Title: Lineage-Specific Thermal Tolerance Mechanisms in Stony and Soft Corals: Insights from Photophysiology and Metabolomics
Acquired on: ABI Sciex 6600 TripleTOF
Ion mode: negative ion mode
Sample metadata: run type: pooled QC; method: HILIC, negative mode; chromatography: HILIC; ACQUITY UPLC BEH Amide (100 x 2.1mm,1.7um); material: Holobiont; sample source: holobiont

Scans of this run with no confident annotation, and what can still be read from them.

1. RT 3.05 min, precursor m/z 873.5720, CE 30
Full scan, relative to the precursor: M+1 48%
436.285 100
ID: Probably LPE O-16:1, C21H44NO6P, as [2M-H]-. This ion alone may not settle the call.

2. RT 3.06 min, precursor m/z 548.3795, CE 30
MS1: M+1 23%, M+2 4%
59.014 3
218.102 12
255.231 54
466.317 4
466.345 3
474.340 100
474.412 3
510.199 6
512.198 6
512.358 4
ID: Ranked ion formulas (unconfirmed): C28H54NO9- (70% of fragment height). Assuming C28H54NO9-: main product ions: 512.358 C28H50NO7-, 474.340 C25H48NO7-, 255.231 C16H31O2-, 218.102 C9H16NO5-. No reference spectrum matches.

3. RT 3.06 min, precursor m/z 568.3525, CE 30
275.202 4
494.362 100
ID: Ion formula probably C28H56ClNO6P-. This ion alone may not settle the call. The spectrum may be mixed.

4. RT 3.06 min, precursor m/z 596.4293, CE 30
494.367 3
522.391 100 C27H57NO6P- (C3H6O2 lost)
536.249 3
ID: Ion formula probably C30H63NO8P-.
Possible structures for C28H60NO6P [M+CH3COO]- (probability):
- 0.23 CCCCCCCCCCCCCCCCCCOCC(COP(=O)([O-])OCC[N+](C)(C)C)OCC
- 0.08 CC(C)CCCC(C)CCCC(C)CCCC(C)CCC(OP(=O)([O-])OCC[N+](C)(C)C)C(O)CO
- 0.69 not listed

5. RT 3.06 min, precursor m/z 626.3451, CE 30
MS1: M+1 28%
224.069 3
283.244 6 C21H31-
327.231 18
522.387 4
522.397 3
552.308 100 C29H47NO7P- (C3H6O2 lost)
ID: Probably LPC 22:6, C30H50NO7P, as [M+CH3COO]-. This scan alone may not settle the call.

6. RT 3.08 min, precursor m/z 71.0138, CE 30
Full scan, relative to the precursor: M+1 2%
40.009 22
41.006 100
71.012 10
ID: Ion formula C3H3O2-; adduct and structure open. May be an in-source fragment.

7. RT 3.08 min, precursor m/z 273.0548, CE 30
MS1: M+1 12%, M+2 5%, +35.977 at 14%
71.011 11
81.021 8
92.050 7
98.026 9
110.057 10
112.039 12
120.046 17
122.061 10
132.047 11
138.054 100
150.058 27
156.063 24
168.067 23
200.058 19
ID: By mass alone: 98.026 C4H4NO2-, 92.050 C6H6N-. Formula: undetermined. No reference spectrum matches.

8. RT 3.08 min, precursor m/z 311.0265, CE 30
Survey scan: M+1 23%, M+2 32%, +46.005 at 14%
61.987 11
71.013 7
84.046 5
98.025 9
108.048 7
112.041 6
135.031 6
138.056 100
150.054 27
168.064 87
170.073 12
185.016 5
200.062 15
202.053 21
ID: Ranked ion formulas (unconfirmed): C11H11N4O3S2- (86% of fragment height). Assuming C11H11N4O3S2-: assigned ions: 170.073 C10H8N3-, 138.056 C7H8NO2-, 112.041 C5H6NO2-, 98.025 C4H4NO2-, 84.046 C4H6NO-, 71.013 C3H3O2-. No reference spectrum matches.

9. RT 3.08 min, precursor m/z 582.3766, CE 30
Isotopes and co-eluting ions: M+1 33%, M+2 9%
283.265 32 C18H35O2-
508.343 100 C25H51NO7P- (C3H6O2 lost)
ID: Probably LPC 18:0, C26H54NO7P, as [M+CH3COO]-.

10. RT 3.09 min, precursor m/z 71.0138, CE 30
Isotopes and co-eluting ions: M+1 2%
40.007 23
41.003 61 C2HO- (CH2O lost)
71.015 100 C3H3O2- (precursor)
ID: Ion formula C3H3O2-; adduct and structure open.
Possible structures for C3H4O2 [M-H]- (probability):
- 0.08 Acrylic acid, C=CC(=O)O
- 0.08 3-methylideneoxiran-2-ol, C=C1OC1O
- 0.08 oxiran-2-ylidenemethanol, OC=C1CO1
- 0.07 2-oxabicyclo[1.1.0]butan-4-ol, OC1C2OC12
- 0.06 2-oxabicyclo[1.1.0]butan-1-ol, OC12CC1O2
- 0.63 not listed

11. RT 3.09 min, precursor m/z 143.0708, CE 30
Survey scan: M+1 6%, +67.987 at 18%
59.014 32 C2H3O2- (C5H8O lost)
69.035 39 C4H5O- (C3H6O2 lost)
71.051 100 C4H7O- (C3H4O2 lost)
ID: Ion formula C7H11O3-; adduct and structure open.

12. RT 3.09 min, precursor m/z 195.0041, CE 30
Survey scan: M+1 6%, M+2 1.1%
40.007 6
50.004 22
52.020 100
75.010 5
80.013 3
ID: C7H3N2O5-; most likely C7H4N2O5 as [M-H]-. No structure assigned.

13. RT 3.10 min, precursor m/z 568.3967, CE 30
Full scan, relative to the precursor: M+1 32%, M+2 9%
494.363 100 C25H53NO6P- (C3H6O2 lost)
ID: C28H59NO8P-; most likely C26H56NO6P as [M+CH3COO]-. No structure assigned. Class: Glycerophospholipids.

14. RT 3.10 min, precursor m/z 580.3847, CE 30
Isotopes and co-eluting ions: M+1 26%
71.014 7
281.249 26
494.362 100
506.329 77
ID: Ranked ion formulas (unconfirmed): C32H54NO8- (100% of fragment height). Top candidate: [M-H]- of C32H55NO8. Assuming C32H54NO8-: main product ions: 281.249 C18H33O2-, 71.014 C3H3O2-. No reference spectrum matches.

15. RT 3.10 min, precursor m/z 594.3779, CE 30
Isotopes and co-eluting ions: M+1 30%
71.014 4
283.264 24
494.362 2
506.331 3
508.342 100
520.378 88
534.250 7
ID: Mass differences fit C2H2O3 to 520.378. Ranked ion formulas (unconfirmed): C29H57NO9P- (89% of fragment height); C36H52NO6- (89% of fragment height). Assuming C29H57NO9P-: assigned ions: 520.378 C27H55NO6P-, 508.342 C25H51NO7P-, 283.264 C18H35O2-, 71.014 C3H3O2-. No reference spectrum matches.

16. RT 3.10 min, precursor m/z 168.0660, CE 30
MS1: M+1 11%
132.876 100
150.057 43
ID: Ion formula probably C8H10NO3-. This scan alone may not settle the call. Much of the strong signal is not assigned to this ion.

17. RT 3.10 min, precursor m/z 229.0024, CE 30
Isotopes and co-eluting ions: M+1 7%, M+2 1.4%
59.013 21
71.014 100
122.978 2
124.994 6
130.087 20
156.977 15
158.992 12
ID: Ranked ion formulas (unconfirmed): C5H9O8S- (72% of fragment height). Top candidate: [M-H]- of C5H10O8S. Assuming C5H9O8S-: peaks explained: 158.992 C5H3O6-, 71.014 C3H3O2-, 59.013 C2H3O2-. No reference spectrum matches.

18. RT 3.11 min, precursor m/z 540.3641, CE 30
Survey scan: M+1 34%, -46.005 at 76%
466.332 100 C23H49NO6P- (C3H6O2 lost)
ID: Ion formula probably C26H55NO8P-. Class: Glycerophospholipids. This scan alone may not settle the call.

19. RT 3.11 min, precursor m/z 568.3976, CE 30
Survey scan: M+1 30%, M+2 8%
494.362 100 C25H53NO6P- (C3H6O2 lost)
ID: C28H59NO8P-; most likely C26H56NO6P as [M+CH3COO]-. No structure assigned. Class: Glycerophospholipids.

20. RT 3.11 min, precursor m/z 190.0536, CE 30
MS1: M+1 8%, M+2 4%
46.997 100 CH3S-
84.045 12 C4H6NO-
ID: [M-H]- of C7H13NO3S; best candidate, uncertain: N-acetyl-dl-methionine, CSCCC(NC(C)=O)C(=O)O. Class: Carboxylic acids and derivatives.
Possible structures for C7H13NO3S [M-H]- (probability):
- 0.69 N-acetyl-dl-methionine, CSCCC(NC(C)=O)C(=O)O
- 0.31 not listed

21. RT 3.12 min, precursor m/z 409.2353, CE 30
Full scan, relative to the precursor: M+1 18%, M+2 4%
59.015 12 C2H3O2-
78.958 10 O3P-
134.866 7
138.055 5
152.996 100 C3H6O5P-
171.010 5
229.158 9 C16H21O-
255.232 7 C16H31O2-
ID: Probably LPA 16:0, C19H39O7P, as [M-H]-.

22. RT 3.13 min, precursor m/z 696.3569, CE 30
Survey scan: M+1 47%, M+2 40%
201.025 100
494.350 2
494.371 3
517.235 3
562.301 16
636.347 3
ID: Ranked ion formulas (unconfirmed): C28H59NO16P- (100% of fragment height). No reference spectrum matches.

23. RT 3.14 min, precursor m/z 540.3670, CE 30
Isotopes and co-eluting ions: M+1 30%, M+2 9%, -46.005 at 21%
466.331 100 C23H49NO6P- (C3H6O2 lost)
ID: Ion formula probably C26H55NO8P-. Class: Glycerophospholipids.

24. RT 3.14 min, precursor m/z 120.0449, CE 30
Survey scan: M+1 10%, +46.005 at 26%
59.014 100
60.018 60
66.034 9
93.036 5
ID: Ion formula probably C7H6NO-. This ion alone may not settle the call. Much of the strong signal is not assigned to this ion.

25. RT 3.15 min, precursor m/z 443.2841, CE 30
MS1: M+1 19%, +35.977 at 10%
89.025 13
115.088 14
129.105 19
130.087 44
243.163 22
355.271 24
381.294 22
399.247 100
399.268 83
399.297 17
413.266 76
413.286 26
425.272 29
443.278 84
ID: Mass differences fit H2O to 425.272, CO2 to 399.297. By mass alone: 129.105 C6H13N2O-, 115.088 C5H11N2O-. Ranked ion formulas (unconfirmed): C25H39N4OS- (85% of fragment height). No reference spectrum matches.

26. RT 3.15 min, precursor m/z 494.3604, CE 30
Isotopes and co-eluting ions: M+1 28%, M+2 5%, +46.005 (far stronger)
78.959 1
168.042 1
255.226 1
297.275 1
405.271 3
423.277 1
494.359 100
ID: Ion formula probably C25H53NO6P-.

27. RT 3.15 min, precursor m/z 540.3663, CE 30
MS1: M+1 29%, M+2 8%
466.330 100 C23H49NO6P- (C3H6O2 lost)
ID: Tentatively the lipid LPC O-16:0 (C24H52NO6P, [M+CH3COO]-).

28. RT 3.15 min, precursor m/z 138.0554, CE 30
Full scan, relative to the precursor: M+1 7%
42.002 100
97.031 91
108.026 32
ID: Ion formula C7H8NO2-; adduct and structure open. This scan alone may not settle the call. Much of the strong signal is not assigned to this ion.

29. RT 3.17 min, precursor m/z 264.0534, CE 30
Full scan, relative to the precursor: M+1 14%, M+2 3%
41.998 59 CNO-
43.019 11 C2H3O-
45.034 21 C2H5O-
47.965 9
48.977 100 HOS-
60.977 32
62.991 39 CH3OS-
72.011 8
77.007 13 C2H5OS-
82.030 59 C4H4NO-
84.044 31
100.003 16 C3H2NO3-
104.017 10 C3H6NOS-
173.034 9
ID: Ion formula probably C9H14NO6S-. This ion alone may not settle the call.
